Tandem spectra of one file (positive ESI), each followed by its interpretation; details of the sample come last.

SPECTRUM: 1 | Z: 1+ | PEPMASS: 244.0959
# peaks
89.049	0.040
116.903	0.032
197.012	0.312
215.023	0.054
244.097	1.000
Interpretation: Ion formula probably C12H15NNaO3+. Another ion of the same compound would help confirm this. Elutes at 170 s.

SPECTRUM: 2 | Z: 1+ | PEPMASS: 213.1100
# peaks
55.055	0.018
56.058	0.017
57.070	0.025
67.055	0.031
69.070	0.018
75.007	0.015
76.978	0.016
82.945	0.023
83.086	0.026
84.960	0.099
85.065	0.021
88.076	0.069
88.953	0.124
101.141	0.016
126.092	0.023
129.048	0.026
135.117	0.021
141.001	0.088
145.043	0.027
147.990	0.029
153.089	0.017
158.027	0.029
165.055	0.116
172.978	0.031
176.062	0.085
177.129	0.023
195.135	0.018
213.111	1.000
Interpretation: Ion formula probably C9H18NaO4+. The call may need more than this one scan. Elutes at 169 s.

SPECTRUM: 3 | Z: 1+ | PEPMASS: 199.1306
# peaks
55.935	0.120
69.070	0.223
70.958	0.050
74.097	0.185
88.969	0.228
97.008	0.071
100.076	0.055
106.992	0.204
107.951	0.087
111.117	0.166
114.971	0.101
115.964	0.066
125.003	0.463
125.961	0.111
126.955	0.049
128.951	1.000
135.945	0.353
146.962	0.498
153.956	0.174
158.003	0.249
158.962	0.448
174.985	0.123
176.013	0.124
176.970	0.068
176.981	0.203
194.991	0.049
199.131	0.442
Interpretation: Ion formula probably C9H20NaO3+. Another ion of the same compound would help confirm this. Some main peaks are unassigned, so the spectrum may be mixed. Elutes at 169 s.

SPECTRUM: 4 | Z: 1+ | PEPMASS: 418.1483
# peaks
57.070	0.242 C4H9+
71.086	0.552 C5H11+
85.101	0.249 C6H13+
90.977	0.239
149.023	0.410 C8H5O3+
150.092	0.057 C9H12NO+
160.113	0.035
178.086	0.040
188.107	0.040 C12H14NO+
204.103	0.129 C12H14NO2+
220.935	0.039
222.113	0.116 C12H16NO3+
236.129	0.042 C13H18NO3+
249.036	0.044 C10H10NaO6+
250.108	0.161
272.089	1.000 C13H15NNaO4+
273.094	0.111
282.906	0.051
350.892	0.039
400.137	0.569 C19H23NNaO7+ loss of H2O
401.141	0.055
418.149	0.171 C19H25NNaO8+ (precursor)
Interpretation: Ion C19H25NNaO8+, likely [M+Na]+ of C19H25NO8; structure open. Another ion of the same compound would help confirm this. Elutes at 169 s.

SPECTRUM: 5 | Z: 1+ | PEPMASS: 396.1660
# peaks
152.107	0.081 C9H14NO+
160.112	0.050 C11H14N+
176.107	0.186 C11H14NO+
178.086	0.280 C10H12NO2+
186.092	0.312 C12H12NO+
188.108	0.112 C12H14NO+
194.117	0.050 C11H16NO2+
204.102	0.449 C12H14NO2+
205.109	0.100
222.113	0.314 C12H16NO3+
223.118	0.030
228.102	0.114 C14H14NO2+
232.097	0.067 C13H14NO3+
250.108	0.361 C13H16NO4+
251.112	0.050
256.097	0.142
272.092	0.115
300.086	0.326 C16H14NO5+ loss of C3H12O3
301.090	0.062
304.118	0.108 C16H18NO5+ loss of C3H8O3
306.133	0.106 C16H20NO5+ loss of C3H6O3
318.097	0.176 C16H16NO6+ loss of C3H10O2
318.134	0.063 C17H20NO5+ loss of C2H6O3
332.113	0.157 C17H18NO6+ loss of C2H8O2
332.150	0.074 C18H22NO5+ loss of CH2O2 + H2O
333.116	0.048
334.165	0.114 C18H24NO5+ loss of CH2O3
346.130	0.186 C18H20NO6+ loss of CH6O2
350.122	0.062 C17H20NO7+ loss of C2H6O
350.160	0.324 C18H24NO6+ loss of CH2O2
351.164	0.090
364.139	0.059 C18H22NO7+ loss of CH4O
368.171	1.000 C18H26NO7+ loss of CO
369.174	0.208
378.156	0.123 C19H24NO7+ loss of H2O
396.165	0.229 C19H26NO8+ (precursor)
Interpretation: Ion C19H26NO8+, likely [M+H]+ of C19H25NO8; structure open. Elutes at 168 s.

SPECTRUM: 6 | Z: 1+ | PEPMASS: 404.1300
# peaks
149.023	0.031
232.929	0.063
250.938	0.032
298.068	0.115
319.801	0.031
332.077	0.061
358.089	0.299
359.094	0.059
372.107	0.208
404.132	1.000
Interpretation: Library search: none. Formula candidates: C15H22N3O10+ (77% of fragment height); C17H27NO6PS+ (77% of fragment height). Neutral losses: C2H6O to 358.089. Elutes at 168 s.

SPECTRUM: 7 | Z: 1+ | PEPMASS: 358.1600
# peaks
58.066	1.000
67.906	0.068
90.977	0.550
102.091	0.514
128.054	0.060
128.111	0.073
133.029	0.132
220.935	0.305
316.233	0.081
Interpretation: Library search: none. Formula candidates: C17H29NO3PS+ (69% of fragment height). Fragments with one fitting formula: 58.066 C3H8N+. Elutes at 170 s.

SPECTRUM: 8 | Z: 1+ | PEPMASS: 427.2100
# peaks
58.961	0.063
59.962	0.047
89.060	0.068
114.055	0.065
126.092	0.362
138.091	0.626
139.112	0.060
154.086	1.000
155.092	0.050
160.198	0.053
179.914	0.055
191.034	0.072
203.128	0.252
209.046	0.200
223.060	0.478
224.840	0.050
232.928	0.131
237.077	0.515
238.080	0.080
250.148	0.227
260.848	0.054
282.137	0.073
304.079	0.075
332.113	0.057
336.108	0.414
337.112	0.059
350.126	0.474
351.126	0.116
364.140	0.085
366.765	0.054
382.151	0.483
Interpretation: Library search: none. Formula: undetermined. Neutral losses: C2H7N to 382.151. Fragments with one fitting formula: 89.060 C4H9O2+. Elutes at 168 s.

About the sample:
Instrument: Q Exactive
Run details: run type: standard; material: sulfa drug standard mix (sulfamethazine, sulfamethizole, sulfachloropyridazine, amitriptyline, coumarin 314)
Study: ONR RatStudy
MassIVE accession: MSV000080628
